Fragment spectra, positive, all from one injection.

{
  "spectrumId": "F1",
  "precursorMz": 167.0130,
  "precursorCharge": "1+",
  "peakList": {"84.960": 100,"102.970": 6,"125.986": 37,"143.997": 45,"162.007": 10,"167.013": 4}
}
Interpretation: Likely inorganic or metal-containing ion. Elutes at 23.4 min.

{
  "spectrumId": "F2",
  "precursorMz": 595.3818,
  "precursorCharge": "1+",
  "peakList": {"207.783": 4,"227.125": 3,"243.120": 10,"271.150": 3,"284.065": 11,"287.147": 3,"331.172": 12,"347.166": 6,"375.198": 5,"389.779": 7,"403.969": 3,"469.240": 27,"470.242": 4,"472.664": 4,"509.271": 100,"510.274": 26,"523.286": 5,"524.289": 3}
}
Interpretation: Tentative composition C31H56NaO9+. Elutes at 25.2 min.

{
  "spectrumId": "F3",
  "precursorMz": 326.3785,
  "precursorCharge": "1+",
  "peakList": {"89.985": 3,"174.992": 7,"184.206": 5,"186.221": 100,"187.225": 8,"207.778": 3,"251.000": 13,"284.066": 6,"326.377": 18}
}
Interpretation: Ion C22H48N+, likely [M]+ of C22H48N; structure open. Elutes at 24.9 min.
Fragment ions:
- 184.206 C12H26N+
- 186.221 C12H28N+
- 326.377 C22H48N+ (precursor)
Structure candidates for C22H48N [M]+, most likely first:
- Didecyl-dimethylammonium, CCCCCCCCCC[N+](C)(C)CCCCCCCCCC, p=30%
- none of these, p=70%

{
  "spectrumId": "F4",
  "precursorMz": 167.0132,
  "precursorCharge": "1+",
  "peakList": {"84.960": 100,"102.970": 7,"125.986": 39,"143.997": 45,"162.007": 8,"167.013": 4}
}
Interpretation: Likely inorganic or metal-containing ion. Elutes at 22.5 min.

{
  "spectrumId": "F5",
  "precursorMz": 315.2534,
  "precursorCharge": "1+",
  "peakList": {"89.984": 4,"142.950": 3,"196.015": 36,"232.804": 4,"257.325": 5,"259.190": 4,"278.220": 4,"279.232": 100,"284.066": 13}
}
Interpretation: Tentative composition C18H35O4+. This spectrum alone may not be enough to confirm it. Elutes at 20.8 min.
Fragment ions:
- 279.232 C18H31O2+

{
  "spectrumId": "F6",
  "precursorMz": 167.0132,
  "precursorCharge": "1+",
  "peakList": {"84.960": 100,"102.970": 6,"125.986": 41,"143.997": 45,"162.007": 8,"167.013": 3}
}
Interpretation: Likely inorganic or metal-containing ion. Elutes at 21.3 min.

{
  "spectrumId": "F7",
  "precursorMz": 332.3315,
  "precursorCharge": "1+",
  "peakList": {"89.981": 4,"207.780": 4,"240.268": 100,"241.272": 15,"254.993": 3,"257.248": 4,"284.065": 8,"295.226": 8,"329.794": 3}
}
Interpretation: Likely Benzyl-dimethyl-tetradecylammonium, CCCCCCCCCCCCCC[N+](C)(C)Cc1ccccc1 or a close isomer (C23H42N, [M]+). A better scan would help confirm this. Elutes at 23.8 min.
Fragment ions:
- 240.268 C16H34N+
Structure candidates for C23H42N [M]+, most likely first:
- Benzyl-dimethyl-tetradecylammonium, CCCCCCCCCCCCCC[N+](C)(C)Cc1ccccc1, p=82%
- none of these, p=18%

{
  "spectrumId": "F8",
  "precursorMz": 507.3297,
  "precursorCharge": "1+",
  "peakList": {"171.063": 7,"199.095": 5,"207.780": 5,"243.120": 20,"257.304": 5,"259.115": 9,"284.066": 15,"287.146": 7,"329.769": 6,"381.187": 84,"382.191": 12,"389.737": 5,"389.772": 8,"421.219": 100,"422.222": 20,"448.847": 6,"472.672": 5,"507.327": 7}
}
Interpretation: Ion C27H48NaO7+, likely [M+Na]+ of C27H48O7; structure open. Elutes at 25.5 min.

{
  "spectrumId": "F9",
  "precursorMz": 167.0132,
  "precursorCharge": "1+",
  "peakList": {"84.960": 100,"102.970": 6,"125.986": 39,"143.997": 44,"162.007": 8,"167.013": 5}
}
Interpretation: Likely inorganic or metal-containing ion. Elutes at 24.0 min.

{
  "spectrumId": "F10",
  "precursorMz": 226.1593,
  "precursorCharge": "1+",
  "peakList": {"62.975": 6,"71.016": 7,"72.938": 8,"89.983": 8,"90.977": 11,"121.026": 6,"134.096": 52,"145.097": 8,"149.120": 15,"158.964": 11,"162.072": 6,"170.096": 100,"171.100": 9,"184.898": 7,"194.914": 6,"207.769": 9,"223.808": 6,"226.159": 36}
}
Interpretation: Tentative composition C16H20N+. Elutes at 25.7 min.
Fragment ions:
- 134.096 C9H12N+
- 149.120 C10H15N+•
- 170.096 C12H12N+
- 226.159 C16H20N+ (precursor)

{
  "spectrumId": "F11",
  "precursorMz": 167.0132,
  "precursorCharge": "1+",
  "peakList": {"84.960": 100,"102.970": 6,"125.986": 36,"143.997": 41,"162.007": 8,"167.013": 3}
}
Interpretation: Likely inorganic or metal-containing ion. Elutes at 22.6 min.

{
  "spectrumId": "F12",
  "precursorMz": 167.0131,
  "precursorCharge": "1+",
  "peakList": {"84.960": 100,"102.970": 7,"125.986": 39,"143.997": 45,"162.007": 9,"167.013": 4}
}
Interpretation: Likely inorganic or metal-containing ion. Elutes at 24.1 min.

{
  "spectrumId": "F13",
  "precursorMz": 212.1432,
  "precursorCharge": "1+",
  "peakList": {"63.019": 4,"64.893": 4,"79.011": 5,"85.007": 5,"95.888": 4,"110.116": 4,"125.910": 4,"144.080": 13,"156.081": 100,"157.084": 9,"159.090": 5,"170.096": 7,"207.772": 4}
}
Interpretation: Precursor loses C4H8 to 156.081, C5H8 to 144.080. Fragments with one fitting formula: 156.081 C11H10N+, 144.080 C10H10N+. Elutes at 20.5 min.

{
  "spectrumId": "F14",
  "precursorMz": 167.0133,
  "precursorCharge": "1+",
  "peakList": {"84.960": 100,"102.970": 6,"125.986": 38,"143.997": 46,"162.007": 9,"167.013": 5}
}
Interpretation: Likely inorganic or metal-containing ion. Elutes at 23.4 min.

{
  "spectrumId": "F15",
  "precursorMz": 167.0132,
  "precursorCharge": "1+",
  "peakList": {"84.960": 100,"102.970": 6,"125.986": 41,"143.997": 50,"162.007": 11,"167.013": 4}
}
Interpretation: Likely inorganic or metal-containing ion. Elutes at 21.3 min.

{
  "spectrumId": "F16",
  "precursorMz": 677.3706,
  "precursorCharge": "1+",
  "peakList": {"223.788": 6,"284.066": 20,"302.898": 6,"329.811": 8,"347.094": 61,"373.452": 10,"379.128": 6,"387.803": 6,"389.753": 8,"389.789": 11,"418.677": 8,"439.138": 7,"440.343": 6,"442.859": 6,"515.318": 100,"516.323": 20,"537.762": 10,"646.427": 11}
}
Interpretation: Tentative formulas, best first: C32H57N2O11S+ (score 0.11, explains 52%). Precursor loses C6H10O5 to 515.318. Elutes at 23.1 min.

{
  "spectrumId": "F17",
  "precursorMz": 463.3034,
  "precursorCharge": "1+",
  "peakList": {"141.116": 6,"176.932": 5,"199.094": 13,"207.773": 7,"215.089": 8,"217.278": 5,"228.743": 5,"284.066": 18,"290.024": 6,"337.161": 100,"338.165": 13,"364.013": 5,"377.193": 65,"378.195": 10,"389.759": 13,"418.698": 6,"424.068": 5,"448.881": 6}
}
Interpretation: Tentative composition C25H44NaO6+. A better scan would help confirm this. Elutes at 25.6 min.

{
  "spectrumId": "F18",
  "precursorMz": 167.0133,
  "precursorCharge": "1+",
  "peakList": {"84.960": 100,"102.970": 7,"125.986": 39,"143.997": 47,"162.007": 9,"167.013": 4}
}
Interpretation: Likely inorganic or metal-containing ion. Elutes at 20.6 min.

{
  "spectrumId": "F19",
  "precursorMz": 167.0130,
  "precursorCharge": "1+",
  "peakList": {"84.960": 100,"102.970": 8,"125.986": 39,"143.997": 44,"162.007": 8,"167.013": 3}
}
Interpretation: Likely inorganic or metal-containing ion. Elutes at 22.0 min.

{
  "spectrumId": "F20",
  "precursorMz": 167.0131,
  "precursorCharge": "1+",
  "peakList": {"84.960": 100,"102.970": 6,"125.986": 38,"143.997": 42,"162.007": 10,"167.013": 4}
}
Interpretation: Likely inorganic or metal-containing ion. Elutes at 20.6 min.

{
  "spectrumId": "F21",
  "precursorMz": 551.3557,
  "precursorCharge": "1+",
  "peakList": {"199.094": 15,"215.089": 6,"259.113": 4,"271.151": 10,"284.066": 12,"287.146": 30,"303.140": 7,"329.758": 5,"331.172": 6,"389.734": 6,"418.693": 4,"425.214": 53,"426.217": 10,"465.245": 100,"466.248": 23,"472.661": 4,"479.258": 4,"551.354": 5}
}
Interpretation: Ion C29H52NaO8+, likely [M+Na]+ of C29H52O8; structure open. Elutes at 25.4 min.

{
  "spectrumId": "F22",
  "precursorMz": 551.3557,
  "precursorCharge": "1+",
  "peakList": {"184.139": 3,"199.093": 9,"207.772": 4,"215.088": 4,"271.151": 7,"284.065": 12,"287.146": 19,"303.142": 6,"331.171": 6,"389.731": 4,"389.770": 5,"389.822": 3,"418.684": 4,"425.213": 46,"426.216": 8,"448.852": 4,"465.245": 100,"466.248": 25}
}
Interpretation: Tentative formulas, best first: C26H51N2O10+ (score 0.15, explains 60%). Elutes at 25.4 min.

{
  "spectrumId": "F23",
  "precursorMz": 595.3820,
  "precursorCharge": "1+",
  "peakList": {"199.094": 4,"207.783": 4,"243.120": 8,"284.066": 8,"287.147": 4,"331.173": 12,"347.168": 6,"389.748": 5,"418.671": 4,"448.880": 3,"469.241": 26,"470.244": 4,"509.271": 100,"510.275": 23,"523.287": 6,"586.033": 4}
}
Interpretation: Tentative composition C31H56NaO9+. Elutes at 25.3 min.
Fragment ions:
- 243.120 C10H20NaO5+
- 287.147 C12H24NaO6+
- 331.173 C14H28NaO7+
- 347.168 C14H28NaO8+
- 469.241 C22H38NaO9+
- 509.271 C25H42NaO9+
- 523.287 C26H44NaO9+
Structure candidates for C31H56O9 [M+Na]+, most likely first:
- CCCCCCC(C)(C)c1ccc(OCCOCCOCCOCCOCCOCCOCCOCCO)cc1, p=5%
- CCC(C)(C)CC(C)(C)c1ccc(OCCOCCOCCOCCOCCOCCOCCOCCO)cc1 (in silico), p=5%
- none of these, p=90%

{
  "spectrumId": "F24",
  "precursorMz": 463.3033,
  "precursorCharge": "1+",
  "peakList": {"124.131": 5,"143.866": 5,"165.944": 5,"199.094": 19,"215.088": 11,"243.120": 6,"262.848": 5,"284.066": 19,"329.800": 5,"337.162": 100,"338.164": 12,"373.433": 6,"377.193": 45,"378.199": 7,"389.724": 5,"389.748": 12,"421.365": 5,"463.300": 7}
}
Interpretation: Tentative composition C25H44NaO6+. A better scan would help confirm this. Elutes at 25.6 min.
Fragment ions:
- 199.094 C8H16NaO4+
- 337.162 C16H26NaO6+
- 463.300 C25H44NaO6+ (precursor)

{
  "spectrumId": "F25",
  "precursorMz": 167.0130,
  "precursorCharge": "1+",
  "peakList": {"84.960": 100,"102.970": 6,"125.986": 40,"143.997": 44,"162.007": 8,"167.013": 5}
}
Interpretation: Likely inorganic or metal-containing ion. Elutes at 21.9 min.

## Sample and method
Sample origin: Clavibacter michiganensis
Strain: KRD186
Project: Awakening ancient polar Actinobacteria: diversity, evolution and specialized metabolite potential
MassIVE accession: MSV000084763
